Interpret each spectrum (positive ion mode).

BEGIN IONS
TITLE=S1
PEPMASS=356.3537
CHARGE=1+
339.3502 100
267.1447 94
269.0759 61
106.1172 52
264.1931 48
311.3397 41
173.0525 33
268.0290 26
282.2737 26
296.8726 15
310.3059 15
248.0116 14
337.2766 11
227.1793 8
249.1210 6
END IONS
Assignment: Ion formula probably C22H46NO2+. Some main peaks are unassigned, so the spectrum may be mixed. Retention 17.6 min.

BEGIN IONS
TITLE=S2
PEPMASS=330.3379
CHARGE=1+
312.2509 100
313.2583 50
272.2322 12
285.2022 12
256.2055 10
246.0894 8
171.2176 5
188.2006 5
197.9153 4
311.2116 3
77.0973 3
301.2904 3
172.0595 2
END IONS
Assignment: Ion formula probably C20H44NO2+. Some main peaks are unassigned, so the spectrum may be mixed. Retention 17.6 min.

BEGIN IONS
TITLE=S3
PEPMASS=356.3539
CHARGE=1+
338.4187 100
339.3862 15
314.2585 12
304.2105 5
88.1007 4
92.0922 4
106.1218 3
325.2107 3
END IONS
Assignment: Ion formula C22H46NO2+; adduct and structure open. Some main peaks are unassigned, so the spectrum may be mixed. Retention 17.7 min.

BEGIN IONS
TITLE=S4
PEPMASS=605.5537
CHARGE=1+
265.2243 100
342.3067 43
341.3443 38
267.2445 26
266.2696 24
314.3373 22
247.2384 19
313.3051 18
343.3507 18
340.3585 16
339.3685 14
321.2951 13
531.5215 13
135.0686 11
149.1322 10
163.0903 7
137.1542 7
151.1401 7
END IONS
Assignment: Ion formula C39H73O4+; adduct and structure open. This scan alone may not settle the call. Some main peaks are unassigned, so the spectrum may be mixed. Retention 17.7 min.

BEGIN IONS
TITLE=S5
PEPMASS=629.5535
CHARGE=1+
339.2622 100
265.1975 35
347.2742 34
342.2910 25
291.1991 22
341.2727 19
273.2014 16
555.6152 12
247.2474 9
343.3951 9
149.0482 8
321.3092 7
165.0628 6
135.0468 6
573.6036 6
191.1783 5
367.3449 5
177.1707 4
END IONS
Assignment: Ion formula C41H73O4+; adduct and structure open. This scan alone may not settle the call. Some main peaks are unassigned, so the spectrum may be mixed. Retention 17.7 min.

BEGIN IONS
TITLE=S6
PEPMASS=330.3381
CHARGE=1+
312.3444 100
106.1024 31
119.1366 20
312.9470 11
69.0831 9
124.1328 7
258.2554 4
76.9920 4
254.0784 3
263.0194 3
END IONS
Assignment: Ion formula probably C20H44NO2+. Some main peaks are unassigned, so the spectrum may be mixed. Retention 17.8 min.

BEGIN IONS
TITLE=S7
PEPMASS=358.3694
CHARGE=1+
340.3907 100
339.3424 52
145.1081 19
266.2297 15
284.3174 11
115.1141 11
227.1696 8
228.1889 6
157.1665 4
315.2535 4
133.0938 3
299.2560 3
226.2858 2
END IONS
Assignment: Ion formula probably C22H48NO2+. Retention 17.9 min.

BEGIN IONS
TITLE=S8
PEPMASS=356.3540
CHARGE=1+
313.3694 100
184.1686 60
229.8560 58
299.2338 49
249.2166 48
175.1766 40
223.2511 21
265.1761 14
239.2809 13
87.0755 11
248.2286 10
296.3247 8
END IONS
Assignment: Ion formula C22H46NO2+; adduct and structure open. Some main peaks are unassigned, so the spectrum may be mixed. Retention 17.9 min.

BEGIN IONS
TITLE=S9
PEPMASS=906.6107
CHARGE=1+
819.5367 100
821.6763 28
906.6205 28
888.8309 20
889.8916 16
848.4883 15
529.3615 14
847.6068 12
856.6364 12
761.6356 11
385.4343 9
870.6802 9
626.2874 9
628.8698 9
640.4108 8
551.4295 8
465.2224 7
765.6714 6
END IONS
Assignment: Ion formula probably C47H89NO13P+. This scan alone may not settle the call. Retention 17.9 min.

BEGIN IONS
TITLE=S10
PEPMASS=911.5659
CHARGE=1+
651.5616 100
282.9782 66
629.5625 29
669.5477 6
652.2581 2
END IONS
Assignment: C47H85NaO13P+; most likely C47H85O13P as [M+Na]+. No structure assigned. This scan alone may not settle the call. Retention 17.9 min.

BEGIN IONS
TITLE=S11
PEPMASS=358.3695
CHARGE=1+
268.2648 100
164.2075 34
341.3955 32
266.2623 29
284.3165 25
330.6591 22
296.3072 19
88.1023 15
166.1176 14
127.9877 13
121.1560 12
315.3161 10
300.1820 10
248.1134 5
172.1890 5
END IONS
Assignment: Ion formula C22H48NO2+; adduct and structure open. Retention 18.0 min.

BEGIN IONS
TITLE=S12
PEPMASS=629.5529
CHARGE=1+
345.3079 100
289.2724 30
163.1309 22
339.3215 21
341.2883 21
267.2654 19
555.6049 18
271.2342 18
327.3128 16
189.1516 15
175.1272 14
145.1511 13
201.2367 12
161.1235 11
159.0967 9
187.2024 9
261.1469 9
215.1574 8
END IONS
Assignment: Ion formula probably C41H73O4+. This scan alone may not settle the call. Some main peaks are unassigned, so the spectrum may be mixed. Retention 18.0 min.

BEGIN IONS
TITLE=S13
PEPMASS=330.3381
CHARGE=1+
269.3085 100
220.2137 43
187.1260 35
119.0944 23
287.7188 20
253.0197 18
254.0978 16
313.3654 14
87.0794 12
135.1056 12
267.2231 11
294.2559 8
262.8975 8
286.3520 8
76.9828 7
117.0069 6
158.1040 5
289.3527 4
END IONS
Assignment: Ion formula C20H44NO2+; adduct and structure open. Retention 18.1 min.

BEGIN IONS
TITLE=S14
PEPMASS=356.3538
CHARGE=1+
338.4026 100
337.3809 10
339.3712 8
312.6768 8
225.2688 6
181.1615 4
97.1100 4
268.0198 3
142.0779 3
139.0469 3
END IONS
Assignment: Ion formula probably C22H46NO2+. Some main peaks are unassigned, so the spectrum may be mixed. Retention 18.2 min.

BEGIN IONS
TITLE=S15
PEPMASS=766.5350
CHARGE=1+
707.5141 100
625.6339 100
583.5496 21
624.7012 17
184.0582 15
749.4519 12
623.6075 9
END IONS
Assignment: Ion formula probably C43H75NO8P+. What was isolated is the M+2 isotope of that ion. Retention 18.2 min.

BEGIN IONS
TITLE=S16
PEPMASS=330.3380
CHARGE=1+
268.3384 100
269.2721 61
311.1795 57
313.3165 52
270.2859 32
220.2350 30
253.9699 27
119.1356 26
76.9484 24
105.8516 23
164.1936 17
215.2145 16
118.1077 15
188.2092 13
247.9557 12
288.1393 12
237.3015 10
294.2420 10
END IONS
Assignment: Ion formula C20H44NO2+; adduct and structure open. Some main peaks are unassigned, so the spectrum may be mixed. Retention 18.3 min.

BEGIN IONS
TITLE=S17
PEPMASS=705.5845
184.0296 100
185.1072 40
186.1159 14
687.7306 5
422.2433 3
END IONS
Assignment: Ion formula probably C47H77O4+. This scan alone may not settle the call. Retention 18.4 min.

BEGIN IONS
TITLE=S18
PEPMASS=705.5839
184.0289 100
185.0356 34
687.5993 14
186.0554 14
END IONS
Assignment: Ion formula probably C47H77O4+. This scan alone may not settle the call. Some main peaks are unassigned, so the spectrum may be mixed. Retention 18.5 min.

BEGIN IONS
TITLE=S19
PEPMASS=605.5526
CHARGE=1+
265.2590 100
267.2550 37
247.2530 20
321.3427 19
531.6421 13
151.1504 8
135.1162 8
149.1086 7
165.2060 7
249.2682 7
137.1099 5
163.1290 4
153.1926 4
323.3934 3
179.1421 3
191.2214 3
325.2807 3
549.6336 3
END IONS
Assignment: Ion formula probably C39H73O4+. Some main peaks are unassigned, so the spectrum may be mixed. Retention 18.8 min.

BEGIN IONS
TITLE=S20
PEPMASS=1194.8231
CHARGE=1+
563.2303 100
731.4189 75 C44H59O9+
675.3561 67 C40H51O9+
619.2933 64
219.1754 43 C15H23O+
787.4817 28 C48H67O9+
899.6072 27 C56H83O9+
843.5439 26 C52H75O9+
729.2944 17 C41H45O12+
415.1771 12 C23H27O7+
711.2820 9
471.2397 8 C27H35O7+
527.3030 7
205.1233 5 C13H17O2+
767.3453 5
823.4048 4
879.4675 4
785.3583 3
END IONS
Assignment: Ion formula probably C73H112NO12+. Retention 18.9 min.

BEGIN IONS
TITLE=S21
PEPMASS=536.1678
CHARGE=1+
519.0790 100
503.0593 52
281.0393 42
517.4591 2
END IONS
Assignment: Reads as siloxane background ion. This scan alone may not settle the call. Retention 18.9 min.

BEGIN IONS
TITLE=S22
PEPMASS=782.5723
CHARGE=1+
184.0440 100
722.4888 40
723.5015 11 C41H72O8P+
598.5590 6 C40H72NO2+
721.4323 5
599.6021 2
END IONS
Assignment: Ion formula probably C44H81NO8P+. Retention 18.9 min.

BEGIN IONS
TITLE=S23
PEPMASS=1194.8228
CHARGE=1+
563.2307 100
731.4194 76 C44H59O9+
675.3564 67 C40H51O9+
619.2937 61
219.1756 45 C15H23O+
787.4827 27 C48H67O9+
843.5450 24 C52H75O9+
899.6077 24 C56H83O9+
415.1773 15 C23H27O7+
729.2928 14 C41H45O12+
711.2825 8
471.2405 8 C27H35O7+
823.4102 5
527.3034 5
767.3486 4
205.1228 3
879.4653 3
785.3557 2
END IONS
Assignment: Ion formula probably C73H112NO12+. Retention 19.1 min.

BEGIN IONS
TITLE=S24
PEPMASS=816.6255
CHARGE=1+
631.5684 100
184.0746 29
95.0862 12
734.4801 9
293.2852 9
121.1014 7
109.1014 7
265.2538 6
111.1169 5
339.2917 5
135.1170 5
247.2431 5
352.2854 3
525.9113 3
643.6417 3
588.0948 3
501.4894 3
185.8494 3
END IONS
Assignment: Small ions: 121.1014 C9H13+, 111.1169 C8H15+, 109.1014 C8H13+, 95.0862 C7H11+. Retention 19.1 min.

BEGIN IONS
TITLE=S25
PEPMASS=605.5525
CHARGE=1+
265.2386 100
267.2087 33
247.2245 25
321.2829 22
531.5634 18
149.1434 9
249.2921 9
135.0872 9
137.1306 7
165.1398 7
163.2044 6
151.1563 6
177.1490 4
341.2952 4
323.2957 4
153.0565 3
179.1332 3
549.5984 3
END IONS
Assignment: Ion formula C39H73O4+; adduct and structure open. This scan alone may not settle the call. Some main peaks are unassigned, so the spectrum may be mixed. Retention 19.2 min.

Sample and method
Species: Homo sapiens
Instrument: LTQ Orbitrap Velos
Preparation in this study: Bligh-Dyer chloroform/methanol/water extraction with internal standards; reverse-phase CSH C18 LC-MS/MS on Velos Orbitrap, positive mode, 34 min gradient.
Time: 48 h
Treatment: viral protein NSP5 plasmid
Material: cells
Strain: HEK293T
Data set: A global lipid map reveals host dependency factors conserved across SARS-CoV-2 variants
